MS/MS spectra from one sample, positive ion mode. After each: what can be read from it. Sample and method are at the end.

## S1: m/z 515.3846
(513.2646,4%)
(501.3265,3%)
(499.3814,7%)
(498.3759,35%)
(497.8797,3%)
(497.3719,100%) [C31H49N2O3+ (H2O lost)]
(497.1089,3%)
(480.3838,8%)
(479.3722,16%)
(438.2080,3%)
(404.1599,2%)
(341.1060,2%)
(335.2343,7%) [C19H31N2O3+]
(334.1180,3%)
(286.1805,3%)
(277.1131,2%)
(273.0855,4%)
(265.1474,2%)
(129.0725,2%)
(107.0835,7%) [C8H11+]
(105.0290,5%) [C2H5N2O3+]
(95.0116,3%)
Result: Ion formula probably C31H51N2O4+. Eluted at 986 s.
Chance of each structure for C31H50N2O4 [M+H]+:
CC1(C)CCCC2(C)C1CCC(C)(O)C2CCC(C)(O)C(O)CN1CC2CC(C1)c1cccc(=O)n1C2, p=0.07
CCC(C)C(=O)NC1CCC23CC24C(=O)CC2(C)C(C(C)N(C)C)C(O)CC2(C)C4CCC3C1(C)C=O, p=0.04
none of these, p=0.89

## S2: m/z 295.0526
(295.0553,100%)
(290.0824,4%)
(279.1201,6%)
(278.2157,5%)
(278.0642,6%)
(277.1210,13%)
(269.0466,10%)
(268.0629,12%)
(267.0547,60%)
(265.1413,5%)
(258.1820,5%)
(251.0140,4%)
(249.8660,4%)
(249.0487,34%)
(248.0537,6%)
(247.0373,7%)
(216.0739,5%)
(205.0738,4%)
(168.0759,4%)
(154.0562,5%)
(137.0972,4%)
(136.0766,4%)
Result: Neutral losses: CO to 267.0547. Low-mass fragments fit 137.0972 C9H13O+. Formula candidates: C16H11N2O2S+ (score 0.19, explains 45%). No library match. Eluted at 988 s.

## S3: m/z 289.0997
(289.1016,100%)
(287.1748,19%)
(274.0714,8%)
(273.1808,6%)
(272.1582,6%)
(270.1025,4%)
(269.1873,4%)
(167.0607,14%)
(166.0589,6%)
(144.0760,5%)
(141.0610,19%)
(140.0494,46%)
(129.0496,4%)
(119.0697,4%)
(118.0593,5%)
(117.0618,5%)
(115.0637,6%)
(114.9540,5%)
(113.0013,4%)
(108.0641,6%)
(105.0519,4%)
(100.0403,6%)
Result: Low-mass fragments fit 108.0641 C3H10NO3+, 100.0403 C4H6NO2+. No confident formula. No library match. Eluted at 1000 s.

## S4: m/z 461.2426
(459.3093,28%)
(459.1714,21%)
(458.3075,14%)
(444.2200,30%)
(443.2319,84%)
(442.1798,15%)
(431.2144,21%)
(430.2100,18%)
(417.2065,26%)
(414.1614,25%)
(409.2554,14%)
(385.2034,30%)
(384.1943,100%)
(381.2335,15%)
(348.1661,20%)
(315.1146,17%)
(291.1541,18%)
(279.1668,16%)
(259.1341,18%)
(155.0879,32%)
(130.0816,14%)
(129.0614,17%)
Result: Neutral losses: H2O to 443.2319. Formula candidates: C20H37N4O6S+ (score 0.22, explains 72%). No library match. Eluted at 970 s.

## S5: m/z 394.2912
(379.2851,15%)
(377.2979,5%)
(361.2685,13%)
(360.2534,7%) [C22H34NO3+ (CH6O lost)]
(359.2573,25%) [C23H35O3+ (H2O + NH3 lost)]
(343.2601,19%)
(342.2544,18%)
(341.2458,100%) [C23H33O2+ (2 H2O + NH3 lost)]
(325.2431,16%)
(323.2394,9%)
(307.2360,4%)
(287.1922,5%)
(271.2036,7%)
(270.1887,15%)
(269.1877,65%)
(145.1021,7%) [C11H13+]
(143.0862,7%) [C11H11+]
(117.0681,6%) [C9H9+]
(107.0853,7%) [C8H11+]
(105.0654,10%)
(98.0947,11%) [C6H12N+]
(95.0768,4%)
Result: Ion formula probably C23H40NO4+. This scan alone may not settle the call. Eluted at 987 s.

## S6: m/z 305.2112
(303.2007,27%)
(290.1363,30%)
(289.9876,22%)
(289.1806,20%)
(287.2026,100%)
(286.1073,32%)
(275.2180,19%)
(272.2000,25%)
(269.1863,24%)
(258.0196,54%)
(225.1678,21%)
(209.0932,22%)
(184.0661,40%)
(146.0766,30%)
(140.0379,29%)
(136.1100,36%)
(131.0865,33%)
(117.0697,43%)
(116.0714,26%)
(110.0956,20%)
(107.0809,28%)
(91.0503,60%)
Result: Ion formula probably C19H29O3+. Eluted at 1080 s.

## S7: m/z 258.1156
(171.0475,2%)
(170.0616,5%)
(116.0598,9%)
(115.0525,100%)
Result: Formula candidates: C12H20NO3S+ (score 0.43, explains 86%). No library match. Eluted at 955 s.

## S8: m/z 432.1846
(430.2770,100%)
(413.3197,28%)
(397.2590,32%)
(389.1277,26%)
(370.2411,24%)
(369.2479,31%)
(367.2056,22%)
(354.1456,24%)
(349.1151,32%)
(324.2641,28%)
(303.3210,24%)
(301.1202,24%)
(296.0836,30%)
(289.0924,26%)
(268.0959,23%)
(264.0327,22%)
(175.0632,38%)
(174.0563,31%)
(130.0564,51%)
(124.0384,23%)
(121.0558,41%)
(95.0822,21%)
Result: No confident formula. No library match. Eluted at 1080 s.

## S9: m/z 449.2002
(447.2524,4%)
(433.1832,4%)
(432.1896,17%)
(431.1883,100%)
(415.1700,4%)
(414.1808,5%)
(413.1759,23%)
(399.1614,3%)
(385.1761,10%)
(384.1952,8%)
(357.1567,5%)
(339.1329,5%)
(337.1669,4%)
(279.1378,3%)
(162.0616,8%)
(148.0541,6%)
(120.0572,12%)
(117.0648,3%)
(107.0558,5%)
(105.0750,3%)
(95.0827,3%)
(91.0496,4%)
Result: Neutral losses: H2O to 431.1883, 2 H2O to 413.1759. Formula candidates: C22H27F2N4O4+ (score 0.19, explains 93%). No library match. Eluted at 1030 s.

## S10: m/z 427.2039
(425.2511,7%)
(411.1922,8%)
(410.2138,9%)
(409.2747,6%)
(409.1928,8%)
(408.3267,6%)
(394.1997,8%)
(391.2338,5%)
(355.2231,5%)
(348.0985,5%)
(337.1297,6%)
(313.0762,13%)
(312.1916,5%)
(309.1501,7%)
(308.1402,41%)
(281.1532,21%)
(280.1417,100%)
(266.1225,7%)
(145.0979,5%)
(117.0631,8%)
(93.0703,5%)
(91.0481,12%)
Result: No confident formula. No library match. Eluted at 1028 s.

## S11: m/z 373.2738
(371.1906,4%)
(357.2467,3%)
(356.2623,31%)
(355.2603,100%) [C24H35O2+ (H2O lost)]
(354.2014,2%)
(353.2588,3%)
(353.1040,4%)
(339.2096,2%)
(337.2335,6%)
(321.2453,2%)
(319.2351,4%)
(300.1150,3%)
(293.0698,2%)
(286.2249,3%)
(263.1573,3%)
(150.0583,2%)
(148.1181,3%)
(144.0785,2%)
(121.0812,2%)
(119.0921,3%)
(105.0661,9%)
(95.0791,4%)
Result: Ion formula probably C24H37O3+. Class: Steroids and steroid derivatives. Eluted at 991 s.

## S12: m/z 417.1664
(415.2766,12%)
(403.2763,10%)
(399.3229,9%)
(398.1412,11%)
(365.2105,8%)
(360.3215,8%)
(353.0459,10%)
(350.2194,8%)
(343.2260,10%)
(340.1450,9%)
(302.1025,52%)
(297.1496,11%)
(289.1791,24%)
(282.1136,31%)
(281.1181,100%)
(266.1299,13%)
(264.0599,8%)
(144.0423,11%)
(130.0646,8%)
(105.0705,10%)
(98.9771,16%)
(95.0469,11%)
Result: Formula candidates: C21H25N2O7+ (score 0.21, explains 64%). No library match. Eluted at 1083 s.

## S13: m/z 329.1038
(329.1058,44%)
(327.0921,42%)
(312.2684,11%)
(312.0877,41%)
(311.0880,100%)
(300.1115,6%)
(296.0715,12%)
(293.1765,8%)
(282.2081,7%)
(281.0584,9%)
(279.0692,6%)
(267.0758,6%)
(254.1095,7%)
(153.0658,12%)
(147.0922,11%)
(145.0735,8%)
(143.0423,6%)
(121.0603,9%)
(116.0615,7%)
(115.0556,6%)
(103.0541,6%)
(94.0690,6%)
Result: Ion formula probably C18H17O6+. This scan alone may not settle the call. Eluted at 1025 s.

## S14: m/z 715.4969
(715.4927,49%) [C35H67N6O9+ precursor]
(557.3813,7%)
(556.3767,31%)
(555.3728,93%)
(473.3721,3%)
(443.2513,5%) [C20H35N4O7+]
(402.2391,3%)
(401.2377,9%)
(362.2485,19%)
(361.2433,100%)
(356.2610,6%)
(355.2548,27%)
(256.2220,4%)
(201.1229,2%)
(112.0360,2%)
(102.0888,29%)
(100.0349,8%)
Result: Tentatively CCCCCCCCCC(=O)N(O)CCCCCNC(=O)CCC(=O)N(O)CCCCCNC(=O)CCC(=O)N(O)CCCCCNC(C)=O or a related isomer (C35H66N6O9, [M+H]+). Class: Fatty Acyls. Eluted at 984 s.
Chance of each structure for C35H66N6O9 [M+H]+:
CCCCCCCCCC(=O)N(O)CCCCCNC(=O)CCC(=O)N(O)CCCCCNC(=O)CCC(=O)N(O)CCCCCNC(C)=O, p=0.40
none of these, p=0.60

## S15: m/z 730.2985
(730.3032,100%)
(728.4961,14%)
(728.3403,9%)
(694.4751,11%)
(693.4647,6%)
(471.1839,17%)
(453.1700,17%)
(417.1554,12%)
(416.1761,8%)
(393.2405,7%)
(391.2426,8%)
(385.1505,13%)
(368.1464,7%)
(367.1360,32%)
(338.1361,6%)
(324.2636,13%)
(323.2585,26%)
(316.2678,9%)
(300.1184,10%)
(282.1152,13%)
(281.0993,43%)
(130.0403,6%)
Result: Formula candidates: C39H44N3O11+ (score 0.11, explains 83%). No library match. Eluted at 1091 s.

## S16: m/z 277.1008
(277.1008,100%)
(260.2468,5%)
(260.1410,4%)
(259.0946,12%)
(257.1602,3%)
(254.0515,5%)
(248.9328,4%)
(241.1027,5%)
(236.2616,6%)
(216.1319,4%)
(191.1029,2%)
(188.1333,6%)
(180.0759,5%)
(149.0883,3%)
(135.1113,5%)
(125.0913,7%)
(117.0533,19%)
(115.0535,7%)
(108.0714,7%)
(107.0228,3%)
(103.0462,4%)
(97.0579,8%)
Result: Low-mass fragments fit 117.0533 C5H9O3+. No confident formula. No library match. Eluted at 1078 s.

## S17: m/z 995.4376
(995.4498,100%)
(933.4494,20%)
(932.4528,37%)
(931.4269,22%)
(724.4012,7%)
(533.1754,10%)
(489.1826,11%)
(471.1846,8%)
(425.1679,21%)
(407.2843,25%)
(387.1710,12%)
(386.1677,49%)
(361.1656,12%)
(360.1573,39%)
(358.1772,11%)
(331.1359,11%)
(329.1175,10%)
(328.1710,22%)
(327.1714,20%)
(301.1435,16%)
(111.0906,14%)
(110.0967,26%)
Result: Low-mass fragments fit 110.0967 C7H12N+. No confident formula. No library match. Eluted at 1082 s.

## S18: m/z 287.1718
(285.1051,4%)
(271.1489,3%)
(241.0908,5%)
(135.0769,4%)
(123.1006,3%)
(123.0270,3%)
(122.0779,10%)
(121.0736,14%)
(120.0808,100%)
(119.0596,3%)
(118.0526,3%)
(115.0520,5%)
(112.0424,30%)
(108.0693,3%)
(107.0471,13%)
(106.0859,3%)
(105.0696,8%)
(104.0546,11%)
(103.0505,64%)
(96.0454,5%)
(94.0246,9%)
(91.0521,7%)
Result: Formula candidates: C12H23N4O4+ (score 0.13, explains 77%). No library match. Eluted at 947 s.

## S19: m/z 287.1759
(287.1729,100%) [C17H23N2O2+ precursor]
(273.1540,3%)
(273.0333,1%)
(272.1502,13%)
(271.1434,6%) [C16H19N2O2+ (CH4 lost)]
(270.1182,1%)
(268.0897,1%)
(258.1361,1%)
(257.1227,6%)
(255.1111,2%)
(159.0383,1%)
(156.1031,1%) [C8H14NO2+]
(149.1133,1%)
(137.0891,1%)
(136.0975,1%)
(129.0704,1%) [C10H9+]
(123.0880,1%)
(122.0773,1%)
(121.0734,2%)
(115.0531,1%) [C9H7+]
(110.0087,1%)
(105.0701,1%) [C8H9+]
Result: Ion C17H23N2O2+, likely [M+H]+ of C17H22N2O2; structure open. Eluted at 1054 s.

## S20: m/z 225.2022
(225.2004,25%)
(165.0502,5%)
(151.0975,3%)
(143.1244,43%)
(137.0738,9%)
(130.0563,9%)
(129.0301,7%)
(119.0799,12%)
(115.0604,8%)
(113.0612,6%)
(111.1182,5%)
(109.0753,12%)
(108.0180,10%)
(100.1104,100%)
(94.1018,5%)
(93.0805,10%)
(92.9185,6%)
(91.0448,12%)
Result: Low-mass fragments fit 100.1104 C6H14N+. No confident formula. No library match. Eluted at 999 s.

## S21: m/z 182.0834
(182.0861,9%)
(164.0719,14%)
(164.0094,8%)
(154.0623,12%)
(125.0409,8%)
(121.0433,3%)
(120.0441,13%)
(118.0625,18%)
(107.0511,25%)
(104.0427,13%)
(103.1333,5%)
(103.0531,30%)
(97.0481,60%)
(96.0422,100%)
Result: Neutral losses: H2O to 164.0719, C2H5NO2 to 107.0511. No confident formula. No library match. Eluted at 1048 s.

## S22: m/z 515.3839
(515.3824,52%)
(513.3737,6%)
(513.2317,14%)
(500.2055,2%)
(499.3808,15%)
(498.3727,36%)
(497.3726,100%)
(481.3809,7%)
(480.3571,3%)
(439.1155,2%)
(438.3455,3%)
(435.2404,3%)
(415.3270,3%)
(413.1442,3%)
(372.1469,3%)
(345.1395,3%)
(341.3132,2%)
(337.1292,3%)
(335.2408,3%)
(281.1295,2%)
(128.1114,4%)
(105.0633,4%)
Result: Neutral losses: H2O to 497.3726. Formula candidates: C29H52N2NaO4+ (score 0.09, explains 50%). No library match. Eluted at 1024 s.

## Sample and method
Organism: Bacteria (unidentified marine isolate)
Acquired on: micrOTOF-Q II
Study design: Marine bacteria isolates were grown in A1 liquid medium and extracted with ethyl acetate for molecular networking. Isolates are annotated with insecticidal and cytotoxic activity and origin.
Run details: medium: A1 liquid medium; extract: ethyl acetate; material: bacterial culture extract; method: C18 reverse phase, ESI positive, micrOTOF-Q II; insecticidal activity class: C
Project: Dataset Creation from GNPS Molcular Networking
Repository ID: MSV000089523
